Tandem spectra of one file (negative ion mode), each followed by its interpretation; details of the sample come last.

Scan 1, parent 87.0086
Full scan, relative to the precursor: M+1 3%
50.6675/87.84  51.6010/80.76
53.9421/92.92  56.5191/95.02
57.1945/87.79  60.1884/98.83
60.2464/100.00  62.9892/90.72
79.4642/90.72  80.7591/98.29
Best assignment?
Tentative composition C3H3O3-. Possibly formed in the source. Some main peaks are unassigned, so the spectrum may be mixed. Retention 4.8 min. Energy setting: 35.

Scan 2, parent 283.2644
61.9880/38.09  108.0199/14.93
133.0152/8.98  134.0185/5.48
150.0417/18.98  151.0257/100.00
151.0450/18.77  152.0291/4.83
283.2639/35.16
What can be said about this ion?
Tentative composition C18H35O2-. Some main peaks are unassigned, so the spectrum may be mixed. The spectrum may be mixed. Retention 4.9 min. Energy setting: 35.

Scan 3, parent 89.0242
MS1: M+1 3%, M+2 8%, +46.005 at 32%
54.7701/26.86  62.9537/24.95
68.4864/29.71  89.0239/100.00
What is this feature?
Tentative composition C3H5O3-. Possibly formed in the source. Retention 4.9 min. Energy setting: 35.

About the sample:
Species: Vibrio cholerae
Instrument: Thermo Fusion Orbitrap
Run details: material: bacterial cells; method: hilic neg; strain: N16961 background; sample source: Bacterial origin; factor: mutanat
Title: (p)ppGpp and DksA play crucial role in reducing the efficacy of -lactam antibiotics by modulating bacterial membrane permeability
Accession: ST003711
